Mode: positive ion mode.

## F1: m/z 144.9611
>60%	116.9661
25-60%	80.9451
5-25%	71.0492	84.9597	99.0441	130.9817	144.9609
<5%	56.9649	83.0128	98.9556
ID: Likely inorganic or metal-containing ion. Confidence 0.80. The spectrum may be mixed. Elutes at 5 s. CE 35.

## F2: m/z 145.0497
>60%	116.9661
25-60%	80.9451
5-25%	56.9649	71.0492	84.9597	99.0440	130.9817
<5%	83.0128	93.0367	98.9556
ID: Tentative composition C6H9O4+. The call may need more than this one scan. Much of the strong signal is not assigned to this ion. The spectrum may be mixed. Elutes at 3 s. CE 35.

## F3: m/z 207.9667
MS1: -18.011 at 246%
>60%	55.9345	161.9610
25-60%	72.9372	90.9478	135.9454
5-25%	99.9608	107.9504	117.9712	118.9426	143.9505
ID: Likely inorganic or metal-containing ion. Confidence 0.80. Elutes at 4 s. CE 35.

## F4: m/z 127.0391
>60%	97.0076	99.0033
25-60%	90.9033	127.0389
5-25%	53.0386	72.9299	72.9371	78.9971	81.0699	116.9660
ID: Tentative composition C6H7O3+. Much of the strong signal is not assigned to this ion. The spectrum may be mixed. Elutes at 4 s. CE 35.

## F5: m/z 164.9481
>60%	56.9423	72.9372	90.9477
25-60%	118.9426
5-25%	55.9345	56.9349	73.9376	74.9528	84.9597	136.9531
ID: Likely inorganic or metal-containing ion. Confidence 0.80. The spectrum may be mixed. Elutes at 4 s. CE 35.

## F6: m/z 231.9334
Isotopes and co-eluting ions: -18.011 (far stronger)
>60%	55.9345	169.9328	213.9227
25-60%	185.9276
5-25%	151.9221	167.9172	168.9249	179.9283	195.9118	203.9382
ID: Likely inorganic or metal-containing ion. Confidence 0.80. Elutes at 4 s. CE 35.

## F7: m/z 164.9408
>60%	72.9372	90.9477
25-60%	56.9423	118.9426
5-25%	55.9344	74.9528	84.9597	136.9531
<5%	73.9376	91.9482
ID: Likely inorganic or metal-containing ion. Confidence 0.80. The spectrum may be mixed. Elutes at 3 s. CE 35.

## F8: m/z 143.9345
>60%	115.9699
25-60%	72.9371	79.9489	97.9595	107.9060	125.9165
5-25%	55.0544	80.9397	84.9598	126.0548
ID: Likely inorganic or metal-containing ion. Confidence 0.80. Elutes at 3 s. CE 35.

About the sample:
Instrument: Thermo Orbitrap ID-X tribrid
Run type: pooled QC
Sample metadata: chromatography: Reversed phase; Thermo Accucore C18 (100 2.1mm, 2.6um); material: Blood (plasma)
Dataset: Metabolomics of COVID patients
